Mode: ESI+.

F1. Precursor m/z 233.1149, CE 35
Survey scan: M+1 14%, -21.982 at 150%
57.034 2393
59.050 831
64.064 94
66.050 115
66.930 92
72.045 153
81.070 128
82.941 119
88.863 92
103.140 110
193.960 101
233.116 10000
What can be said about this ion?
Ion C12H18NaO3+, likely [M+Na]+ of C12H18O3; structure open. This ion alone may not settle the call. Estimated probability 0.76. Observed at 524 s.
Peaks:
57.034 C3H5O+ (loss of C9H13NaO2)
59.050 C3H7O+ (loss of C9H11NaO2)
81.070 C6H9+ (loss of C6H9NaO3)
233.116 C12H18NaO3+ precursor

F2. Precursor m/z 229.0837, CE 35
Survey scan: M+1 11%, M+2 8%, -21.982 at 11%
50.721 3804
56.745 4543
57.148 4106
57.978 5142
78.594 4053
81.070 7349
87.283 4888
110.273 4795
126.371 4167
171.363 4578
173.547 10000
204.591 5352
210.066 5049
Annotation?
The ion is C9H18KO4+. This ion alone may not settle the call. Much of the strong signal is not assigned to this ion. Observed at 525 s.

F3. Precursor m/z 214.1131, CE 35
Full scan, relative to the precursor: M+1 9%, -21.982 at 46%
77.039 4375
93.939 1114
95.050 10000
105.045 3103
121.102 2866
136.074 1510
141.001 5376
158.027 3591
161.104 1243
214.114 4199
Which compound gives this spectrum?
Low-mass fragments fit 121.102 C9H13+. Observed at 532 s.

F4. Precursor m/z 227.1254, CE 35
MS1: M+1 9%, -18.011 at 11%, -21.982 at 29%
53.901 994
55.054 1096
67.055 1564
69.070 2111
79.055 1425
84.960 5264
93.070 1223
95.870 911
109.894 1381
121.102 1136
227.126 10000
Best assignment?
Low-mass fragments fit 69.070 C5H9+, 55.054 C4H7+. Observed at 539 s.

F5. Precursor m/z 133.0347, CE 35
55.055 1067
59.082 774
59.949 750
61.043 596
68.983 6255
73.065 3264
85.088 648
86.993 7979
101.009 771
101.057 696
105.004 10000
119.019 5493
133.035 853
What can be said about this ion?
Likely magnesium adduct ion: MgC3H9O4+. Estimated probability 0.97. The spectrum may be mixed. Observed at 542 s.

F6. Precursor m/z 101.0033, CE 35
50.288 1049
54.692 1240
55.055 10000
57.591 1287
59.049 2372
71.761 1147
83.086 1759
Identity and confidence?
The ion is C2H6NaOS+. This ion alone may not settle the call. Much of the strong signal is not assigned to this ion. The spectrum may be mixed. Observed at 548 s.

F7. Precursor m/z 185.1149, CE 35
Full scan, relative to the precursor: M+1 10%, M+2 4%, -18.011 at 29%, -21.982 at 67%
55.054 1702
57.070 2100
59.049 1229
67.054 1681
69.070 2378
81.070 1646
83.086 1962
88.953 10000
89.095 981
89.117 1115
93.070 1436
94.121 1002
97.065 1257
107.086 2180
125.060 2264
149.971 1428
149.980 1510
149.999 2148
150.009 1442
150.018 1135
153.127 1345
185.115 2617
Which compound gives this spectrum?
Tentative composition C8H18NaO3+. Much of the strong signal is not assigned to this ion. Observed at 550 s.

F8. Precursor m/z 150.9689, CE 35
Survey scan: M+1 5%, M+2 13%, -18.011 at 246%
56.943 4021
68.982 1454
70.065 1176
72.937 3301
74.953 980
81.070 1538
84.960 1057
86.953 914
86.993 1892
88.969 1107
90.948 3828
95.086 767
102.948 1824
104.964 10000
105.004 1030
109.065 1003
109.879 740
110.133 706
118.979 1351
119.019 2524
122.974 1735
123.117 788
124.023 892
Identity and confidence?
Neutral losses: CO to 122.974, CH2O2 to 104.964, C2H4O2 to 90.948. Observed at 552 s.

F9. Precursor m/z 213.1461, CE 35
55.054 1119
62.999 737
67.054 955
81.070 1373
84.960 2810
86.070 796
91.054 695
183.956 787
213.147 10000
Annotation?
No annotation. The spectrum may be mixed. Observed at 553 s.

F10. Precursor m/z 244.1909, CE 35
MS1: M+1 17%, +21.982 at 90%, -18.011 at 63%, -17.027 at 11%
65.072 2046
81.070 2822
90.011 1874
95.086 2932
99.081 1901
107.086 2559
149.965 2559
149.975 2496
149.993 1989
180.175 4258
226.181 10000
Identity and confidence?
[M+H]+ of C13H25NO3; a weak lead is N-Undecanoylglycine, CCCCCCCCCCC(=O)NCC(=O)O or something close to it. Estimated probability 0.69. Observed at 555 s.
Possible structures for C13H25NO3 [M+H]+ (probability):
N-Undecanoylglycine, CCCCCCCCCCC(=O)NCC(=O)O: 0.69
none of these: 0.31
Peaks:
81.070 C6H9+ (loss of C7H17NO3)
95.086 C7H11+ (loss of C6H15NO3)
99.081 C6H11O+ (loss of C7H15NO2)
107.086 C8H11+ (loss of C5H15NO3)
180.175 C12H22N+ (loss of CH2O2 + H2O)
226.181 C13H24NO2+ (loss of H2O)

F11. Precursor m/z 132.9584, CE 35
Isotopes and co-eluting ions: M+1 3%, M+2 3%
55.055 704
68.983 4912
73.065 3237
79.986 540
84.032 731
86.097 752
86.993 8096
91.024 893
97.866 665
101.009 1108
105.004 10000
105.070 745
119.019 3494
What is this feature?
Unassigned. Observed at 556 s.

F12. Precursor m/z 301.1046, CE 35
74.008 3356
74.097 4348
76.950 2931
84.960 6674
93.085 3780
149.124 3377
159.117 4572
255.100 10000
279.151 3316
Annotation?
Tentative composition C15H18NaO5+. The spectrum may be mixed. Observed at 557 s.

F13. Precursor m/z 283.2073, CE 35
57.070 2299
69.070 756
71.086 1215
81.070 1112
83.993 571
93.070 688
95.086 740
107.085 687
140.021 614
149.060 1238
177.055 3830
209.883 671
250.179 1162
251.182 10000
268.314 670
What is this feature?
Neutral losses: CH4O to 251.182. Low-mass fragments fit 107.085 C8H11+, 95.086 C7H11+, 93.070 C7H9+, 81.070 C6H9+, 71.086 C5H11+, 69.070 C5H9+, 57.070 C4H9+. The spectrum may be mixed. Observed at 557 s.

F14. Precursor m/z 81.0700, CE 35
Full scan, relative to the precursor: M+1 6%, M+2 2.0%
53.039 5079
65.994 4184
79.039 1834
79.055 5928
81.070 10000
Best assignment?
Tentative composition C6H9+. Observed at 561 s.

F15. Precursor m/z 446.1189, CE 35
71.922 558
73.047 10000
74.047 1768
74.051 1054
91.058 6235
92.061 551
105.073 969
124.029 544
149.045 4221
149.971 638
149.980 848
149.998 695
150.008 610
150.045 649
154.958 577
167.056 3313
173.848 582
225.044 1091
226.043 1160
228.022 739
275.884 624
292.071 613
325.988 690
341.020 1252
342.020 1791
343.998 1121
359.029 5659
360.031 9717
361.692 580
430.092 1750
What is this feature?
Likely siloxane background ion. Estimated probability 0.95. Observed at 570 s.

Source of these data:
Organism or sample type: Vibrio cholerae
MS platform: Thermo Fusion Orbitrap
Method: rp pos
Material: bacterial cells
Strain: N16961 background
This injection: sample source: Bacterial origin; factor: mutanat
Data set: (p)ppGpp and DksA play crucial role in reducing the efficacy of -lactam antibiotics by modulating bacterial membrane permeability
